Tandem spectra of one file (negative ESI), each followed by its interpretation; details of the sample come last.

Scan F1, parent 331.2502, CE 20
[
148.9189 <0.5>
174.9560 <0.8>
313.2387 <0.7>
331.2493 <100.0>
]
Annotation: Ion C18H35O5-, likely [M-H]- of C18H36O5; structure open.

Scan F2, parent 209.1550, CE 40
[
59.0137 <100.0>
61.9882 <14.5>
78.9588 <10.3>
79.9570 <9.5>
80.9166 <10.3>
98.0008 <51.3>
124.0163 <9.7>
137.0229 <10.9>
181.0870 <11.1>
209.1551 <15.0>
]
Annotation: The ion is C13H21O2-.

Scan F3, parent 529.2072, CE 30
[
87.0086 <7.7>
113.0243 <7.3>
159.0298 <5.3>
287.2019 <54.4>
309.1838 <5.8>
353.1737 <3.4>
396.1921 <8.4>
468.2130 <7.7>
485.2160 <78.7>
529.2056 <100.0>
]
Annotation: Mass differences fit CO2 to 485.2160. By mass alone: 113.0243 C5H5O3-, 87.0086 C3H3O3-.

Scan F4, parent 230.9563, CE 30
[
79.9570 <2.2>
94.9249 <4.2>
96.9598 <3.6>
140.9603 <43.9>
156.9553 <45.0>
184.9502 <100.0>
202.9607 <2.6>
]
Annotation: Reads as inorganic or metal-containing ion.

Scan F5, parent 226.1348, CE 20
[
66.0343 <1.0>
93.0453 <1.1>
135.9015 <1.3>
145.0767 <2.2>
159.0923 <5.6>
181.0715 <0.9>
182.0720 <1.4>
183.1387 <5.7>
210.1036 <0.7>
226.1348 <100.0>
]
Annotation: Ion C14H16N3-, likely [M-H]- of C14H17N3; structure open.
Peak assignments: 226.1348 C14H16N3- precursor; 210.1036 C13H12N3- loss of CH4; 182.0720 C11H8N3- loss of C3H8; 159.0923 C10H11N2- loss of C4H5N; 145.0767 C9H9N2- loss of C5H7N; 93.0453 C5H5N2- loss of C9H11N; 66.0343 C4H4N- loss of C10H12N2

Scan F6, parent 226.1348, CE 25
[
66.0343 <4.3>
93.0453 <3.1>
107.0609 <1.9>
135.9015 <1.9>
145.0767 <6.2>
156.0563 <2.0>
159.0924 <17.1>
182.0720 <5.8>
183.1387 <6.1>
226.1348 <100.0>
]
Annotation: Ion C14H16N3-, likely [M-H]- of C14H17N3; structure open.
Peak assignments: 226.1348 C14H16N3- precursor; 182.0720 C11H8N3- loss of C3H8; 159.0924 C10H11N2- loss of C4H5N; 156.0563 C9H6N3- loss of C5H10; 145.0767 C9H9N2- loss of C5H7N; 107.0609 C6H7N2- loss of C8H9N; 93.0453 C5H5N2- loss of C9H11N; 66.0343 C4H4N- loss of C10H12N2

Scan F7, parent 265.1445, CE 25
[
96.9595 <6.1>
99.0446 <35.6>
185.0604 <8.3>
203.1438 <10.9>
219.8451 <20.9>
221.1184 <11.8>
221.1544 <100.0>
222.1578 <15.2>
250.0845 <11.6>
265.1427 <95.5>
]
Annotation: Ion C15H21O4-, likely [M-H]- of C15H22O4; structure open.
Peak assignments: 265.1427 C15H21O4- precursor; 221.1544 C14H21O2- loss of CO2; 221.1184 C13H17O3- loss of C2H4O; 203.1438 C14H19O- loss of CH2O3; 185.0604 C12H9O2- loss of C3H12O2; 99.0446 C5H7O2- loss of C10H14O2

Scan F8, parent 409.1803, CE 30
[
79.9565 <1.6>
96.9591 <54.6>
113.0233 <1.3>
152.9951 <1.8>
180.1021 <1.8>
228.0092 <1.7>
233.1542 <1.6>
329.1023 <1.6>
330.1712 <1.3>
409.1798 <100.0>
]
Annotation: Formula candidates: C20H29N2O5S- (score 0.18, explains 83%).

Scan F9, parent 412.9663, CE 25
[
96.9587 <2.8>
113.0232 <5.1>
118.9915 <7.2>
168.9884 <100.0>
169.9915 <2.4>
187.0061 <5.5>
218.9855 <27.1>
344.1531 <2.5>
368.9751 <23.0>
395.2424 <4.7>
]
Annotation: Reads as inorganic or metal-containing ion. A better scan would help confirm this.

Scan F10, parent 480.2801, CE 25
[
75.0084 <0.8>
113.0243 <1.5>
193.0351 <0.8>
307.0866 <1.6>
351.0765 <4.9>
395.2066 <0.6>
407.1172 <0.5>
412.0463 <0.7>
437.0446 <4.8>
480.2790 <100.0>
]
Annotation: By mass alone: 113.0243 C5H5O3-, 75.0084 C2H3O3-. Possible markers: 113.0243 (hexuronic acid or hexose fragment).

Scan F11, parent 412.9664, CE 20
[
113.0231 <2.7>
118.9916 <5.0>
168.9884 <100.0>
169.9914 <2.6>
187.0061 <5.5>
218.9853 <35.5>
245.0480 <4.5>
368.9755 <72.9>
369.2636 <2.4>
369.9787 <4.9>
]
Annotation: Reads as inorganic or metal-containing ion. A better scan would help confirm this.

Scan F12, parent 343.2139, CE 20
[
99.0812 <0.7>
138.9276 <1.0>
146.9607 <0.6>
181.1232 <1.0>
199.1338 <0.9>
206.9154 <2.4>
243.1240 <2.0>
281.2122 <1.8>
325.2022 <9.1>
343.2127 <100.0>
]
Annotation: Ion C18H31O6-, likely [M-H]- of C18H32O6; structure open.
Structure candidates for C18H32O6 [M-H]-, most likely first: pentadecane-1,6,11-tricarboxylic acid, CCCCC(CCCCC(CCCCCC(=O)O)C(=O)O)C(=O)O: 16%; 9-hydroperoxy-11-(4-pentyldioxetan-3-yl)undec-10-enoic acid, CCCCCC1OOC1C=CC(CCCCCCCC(=O)O)OO: 8%; delta14-10-PhytoF, CCC(O)C=CC1OC(C(O)CCCCCCCC(=O)O)CC1O: 7%; other: 69%
Peak assignments: 343.2127 C18H31O6- precursor; 325.2022 C18H29O5- loss of H2O; 281.2122 C17H29O3- loss of CH2O3; 243.1240 C12H19O5- loss of C6H12O; 199.1338 C11H19O3- loss of C7H12O3; 181.1232 C11H17O2- loss of C7H14O4; 99.0812 C6H11O-

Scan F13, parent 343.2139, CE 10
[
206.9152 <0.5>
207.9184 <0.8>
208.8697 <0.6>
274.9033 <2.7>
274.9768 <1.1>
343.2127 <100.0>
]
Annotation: Best ion formula, uncertain: C18H31O6-. A better scan would help confirm this.

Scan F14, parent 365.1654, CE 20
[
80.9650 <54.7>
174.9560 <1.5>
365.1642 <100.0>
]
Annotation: Ion C16H29O7S-, likely [M-H]- of C16H30O7S; structure open. A better scan would help confirm this.
Structure candidates for C16H30O7S [M-H]-, most likely first: 1,4-di(hexan-2-yloxy)-1,4-dioxobutane-2-sulfonic acid, CCCCC(C)OC(=O)CC(C(=O)OC(C)CCCC)S(=O)(=O)O: 19%; 1,4-dihexoxy-1,4-dioxobutane-2-sulfonic acid, CCCCCCOC(=O)CC(C(=O)OCCCCCC)S(=O)(=O)O: 15%; 1,4-bis(2-methylpentoxy)-1,4-dioxobutane-2-sulfonic acid, CCCC(C)COC(=O)CC(C(=O)OCC(C)CCC)S(=O)(=O)O: 3%; 1,4-bis(4-methylpentoxy)-1,4-dioxobutane-2-sulfonic acid, CC(C)CCCOC(=O)CC(C(=O)OCCCC(C)C)S(=O)(=O)O: 3%; other: 60%
Peak assignments: 365.1642 C16H29O7S- precursor; 80.9650 HO3S-

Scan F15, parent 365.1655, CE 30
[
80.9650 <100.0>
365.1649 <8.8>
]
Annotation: Ion C16H29O7S-, likely [M-H]- of C16H30O7S; structure open. A better scan would help confirm this.
Structure candidates for C16H30O7S [M-H]-, most likely first: 1,4-di(hexan-2-yloxy)-1,4-dioxobutane-2-sulfonic acid, CCCCC(C)OC(=O)CC(C(=O)OC(C)CCCC)S(=O)(=O)O: 19%; 1,4-dihexoxy-1,4-dioxobutane-2-sulfonic acid, CCCCCCOC(=O)CC(C(=O)OCCCCCC)S(=O)(=O)O: 15%; 1,4-bis(2-methylpentoxy)-1,4-dioxobutane-2-sulfonic acid, CCCC(C)COC(=O)CC(C(=O)OCC(C)CCC)S(=O)(=O)O: 3%; 1,4-bis(4-methylpentoxy)-1,4-dioxobutane-2-sulfonic acid, CC(C)CCCOC(=O)CC(C(=O)OCCCC(C)C)S(=O)(=O)O: 3%; other: 60%
Peak assignments: 365.1649 C16H29O7S- precursor; 80.9650 HO3S-

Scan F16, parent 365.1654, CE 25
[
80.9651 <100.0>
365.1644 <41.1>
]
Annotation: Ion C16H29O7S-, likely [M-H]- of C16H30O7S; structure open. A better scan would help confirm this.
Structure candidates for C16H30O7S [M-H]-, most likely first: 1,4-di(hexan-2-yloxy)-1,4-dioxobutane-2-sulfonic acid, CCCCC(C)OC(=O)CC(C(=O)OC(C)CCCC)S(=O)(=O)O: 19%; 1,4-dihexoxy-1,4-dioxobutane-2-sulfonic acid, CCCCCCOC(=O)CC(C(=O)OCCCCCC)S(=O)(=O)O: 15%; 1,4-bis(2-methylpentoxy)-1,4-dioxobutane-2-sulfonic acid, CCCC(C)COC(=O)CC(C(=O)OCC(C)CCC)S(=O)(=O)O: 3%; 1,4-bis(4-methylpentoxy)-1,4-dioxobutane-2-sulfonic acid, CC(C)CCCOC(=O)CC(C(=O)OCCCC(C)C)S(=O)(=O)O: 3%; other: 60%
Peak assignments: 365.1644 C16H29O7S- precursor; 80.9651 HO3S-

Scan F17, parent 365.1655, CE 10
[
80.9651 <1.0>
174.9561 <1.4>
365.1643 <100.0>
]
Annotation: Best ion formula, uncertain: C16H29O7S-. A better scan would help confirm this.

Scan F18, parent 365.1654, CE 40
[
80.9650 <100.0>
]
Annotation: Ion C16H29O7S-, likely [M-H]- of C16H30O7S; structure open. Likely class: Fatty Acyls.
Structure candidates for C16H30O7S [M-H]-, most likely first: 1,4-di(hexan-2-yloxy)-1,4-dioxobutane-2-sulfonic acid, CCCCC(C)OC(=O)CC(C(=O)OC(C)CCCC)S(=O)(=O)O: 26%; 1,4-dihexoxy-1,4-dioxobutane-2-sulfonic acid, CCCCCCOC(=O)CC(C(=O)OCCCCCC)S(=O)(=O)O: 20%; 1,4-bis(2-methylpentoxy)-1,4-dioxobutane-2-sulfonic acid, CCCC(C)COC(=O)CC(C(=O)OCC(C)CCC)S(=O)(=O)O: 4%; 1,4-bis(4-methylpentoxy)-1,4-dioxobutane-2-sulfonic acid, CC(C)CCCOC(=O)CC(C(=O)OCCCC(C)C)S(=O)(=O)O: 4%; CC(C)CC(C)OC(=O)CC(C(=O)OC(C)CC(C)C)S(=O)(=O)O: 3%; other: 43%
Peak assignments: 80.9650 HO3S-

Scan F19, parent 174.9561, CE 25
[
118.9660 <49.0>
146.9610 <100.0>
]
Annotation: Reads as inorganic or metal-containing ion. A better scan would help confirm this.

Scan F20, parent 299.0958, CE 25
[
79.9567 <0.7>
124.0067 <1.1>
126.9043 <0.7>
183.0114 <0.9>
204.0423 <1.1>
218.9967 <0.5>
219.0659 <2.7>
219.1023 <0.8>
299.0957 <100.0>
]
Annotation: [M-H]- of C14H20O5S; a weak lead is 5-(4-sulfophenyl)octanoic acid, CCCC(CCCC(=O)O)c1ccc(S(=O)(=O)O)cc1 or something close to it. Likely class: Benzene and substituted derivatives. A better scan would help confirm this.
Structure candidates for C14H20O5S [M-H]-, most likely first: 5-(4-sulfophenyl)octanoic acid, CCCC(CCCC(=O)O)c1ccc(S(=O)(=O)O)cc1: 39%; SPA-8C, CCC(CCCCC(=O)O)c1ccc(S(=O)(=O)O)cc1: 10%; other: 51%
Peak assignments: 299.0957 C14H19O5S- precursor; 219.1023 C13H15O3- loss of CH4O2S; 219.0659 C12H11O4- loss of C2H8OS; 204.0423 C11H8O4-•; 183.0114 C8H7O3S- loss of C6H12O2

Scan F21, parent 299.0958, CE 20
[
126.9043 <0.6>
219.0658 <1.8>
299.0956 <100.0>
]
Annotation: [M-H]- of C14H20O5S; a weak lead is 5-(4-sulfophenyl)octanoic acid, CCCC(CCCC(=O)O)c1ccc(S(=O)(=O)O)cc1 or something close to it. Likely class: Benzene and substituted derivatives. A better scan would help confirm this.
Structure candidates for C14H20O5S [M-H]-, most likely first: 5-(4-sulfophenyl)octanoic acid, CCCC(CCCC(=O)O)c1ccc(S(=O)(=O)O)cc1: 39%; SPA-8C, CCC(CCCCC(=O)O)c1ccc(S(=O)(=O)O)cc1: 10%; other: 51%
Peak assignments: 299.0956 C14H19O5S- precursor; 219.0658 C12H11O4- loss of C2H8OS

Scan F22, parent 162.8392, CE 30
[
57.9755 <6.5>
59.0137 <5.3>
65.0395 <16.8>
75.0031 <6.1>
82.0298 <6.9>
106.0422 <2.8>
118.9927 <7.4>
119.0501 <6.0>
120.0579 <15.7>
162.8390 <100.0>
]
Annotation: No annotation.

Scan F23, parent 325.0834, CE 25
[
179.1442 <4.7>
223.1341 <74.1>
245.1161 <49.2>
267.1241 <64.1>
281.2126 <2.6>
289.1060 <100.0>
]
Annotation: Mass differences fit HCl to 289.1060, HPO3 to 245.1161.

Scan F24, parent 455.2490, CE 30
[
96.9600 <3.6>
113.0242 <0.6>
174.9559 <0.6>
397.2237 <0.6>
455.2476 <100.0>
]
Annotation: [M-H]- of C24H40O6S; probably SLCA - Sulfolithocholic acid, CC(CCC(=O)O)C1CCC2C3CCC4CC(OS(=O)(=O)O)CCC4(C)C3CCC12C or a near isomer. Likely class: Steroids and steroid derivatives.
Structure candidates for C24H40O6S [M-H]-, most likely first: SLCA - Sulfolithocholic acid, CC(CCC(=O)O)C1CCC2C3CCC4CC(OS(=O)(=O)O)CCC4(C)C3CCC12C: 42%; CC(CCCOS(=O)(=O)O)C1CCC2C3C(O)CC4CC(=O)CCC4(C)C3CCC12C (in silico): 3%; other: 55%
Peak assignments: 455.2476 C24H39O6S- precursor; 113.0242 C5H5O3-; 96.9600 HO4S-

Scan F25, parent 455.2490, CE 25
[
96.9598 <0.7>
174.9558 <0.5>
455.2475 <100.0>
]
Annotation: [M-H]- of C24H40O6S; a weak lead is SLCA - Sulfolithocholic acid, CC(CCC(=O)O)C1CCC2C3CCC4CC(OS(=O)(=O)O)CCC4(C)C3CCC12C or something close to it. A better scan would help confirm this.
Structure candidates for C24H40O6S [M-H]-, most likely first: SLCA - Sulfolithocholic acid, CC(CCC(=O)O)C1CCC2C3CCC4CC(OS(=O)(=O)O)CCC4(C)C3CCC12C: 34%; CC(CCCOS(=O)(=O)O)C1CCC2C3C(O)CC4CC(=O)CCC4(C)C3CCC12C (in silico): 3%; other: 63%
Peak assignments: 455.2475 C24H39O6S- precursor; 96.9598 HO4S-

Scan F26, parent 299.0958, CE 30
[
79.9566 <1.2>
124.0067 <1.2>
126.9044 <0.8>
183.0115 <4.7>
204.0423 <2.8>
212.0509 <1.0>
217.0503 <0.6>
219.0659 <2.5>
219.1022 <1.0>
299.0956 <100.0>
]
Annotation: [M-H]- of C14H20O5S; a weak lead is 5-(4-sulfophenyl)octanoic acid, CCCC(CCCC(=O)O)c1ccc(S(=O)(=O)O)cc1 or something close to it. A better scan would help confirm this.
Structure candidates for C14H20O5S [M-H]-, most likely first: 5-(4-sulfophenyl)octanoic acid, CCCC(CCCC(=O)O)c1ccc(S(=O)(=O)O)cc1: 39%; SPA-8C, CCC(CCCCC(=O)O)c1ccc(S(=O)(=O)O)cc1: 10%; other: 51%
Peak assignments: 299.0956 C14H19O5S- precursor; 219.1022 C13H15O3- loss of CH4O2S; 219.0659 C12H11O4- loss of C2H8OS; 217.0503 C12H9O4- loss of C2H10OS; 212.0509 C10H12O3S-•; 204.0423 C11H8O4-•; 183.0115 C8H7O3S- loss of C6H12O2

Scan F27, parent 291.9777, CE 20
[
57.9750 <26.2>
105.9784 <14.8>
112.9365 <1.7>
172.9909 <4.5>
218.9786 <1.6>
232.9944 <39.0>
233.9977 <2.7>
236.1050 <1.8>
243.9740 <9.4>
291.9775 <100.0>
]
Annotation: Mass differences fit CH4S to 243.9740. Formula candidates: C8H6NO9S- (score 0.87, explains 59%). Top candidate: [M-H]- of C8H7NO9S. Assuming C8H6NO9S-: fragments: 232.9944 C7H5O9-, 172.9909 C6H5O4S-, 105.9784 CNO5-, 57.9750 CNS-.

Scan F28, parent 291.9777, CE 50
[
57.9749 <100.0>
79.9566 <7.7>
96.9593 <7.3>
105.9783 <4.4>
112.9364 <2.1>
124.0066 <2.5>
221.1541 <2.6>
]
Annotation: Formula candidates: C8H6NO9S- (score 0.88, explains 66%). Top candidate: [M-H]- of C8H7NO9S. Assuming C8H6NO9S-: peaks explained: 105.9783 CNO5-, 96.9593 HO4S-, 57.9749 CNS-.

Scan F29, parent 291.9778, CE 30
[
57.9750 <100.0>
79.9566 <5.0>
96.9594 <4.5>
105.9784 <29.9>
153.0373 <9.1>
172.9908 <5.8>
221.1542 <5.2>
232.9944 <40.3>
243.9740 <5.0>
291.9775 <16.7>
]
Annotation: Formula candidates: C8H6NO9S- (score 0.85, explains 60%). Top candidate: [M-H]- of C8H7NO9S. Assuming C8H6NO9S-: assigned ions: 232.9944 C7H5O9-, 172.9908 C6H5O4S-, 105.9784 CNO5-, 96.9594 HO4S-, 57.9750 CNS-.

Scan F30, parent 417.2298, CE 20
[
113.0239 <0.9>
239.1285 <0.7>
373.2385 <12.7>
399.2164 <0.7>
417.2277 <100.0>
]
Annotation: Ion C24H33O6-, likely [M-H]- of C24H34O6; structure open.
Peak assignments: 417.2277 C24H33O6- precursor; 399.2164 C24H31O5- loss of H2O; 373.2385 C23H33O4- loss of CO2; 239.1285 C13H19O4- loss of C11H14O2; 113.0239 C5H5O3-

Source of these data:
Study organism: Homo sapiens
Data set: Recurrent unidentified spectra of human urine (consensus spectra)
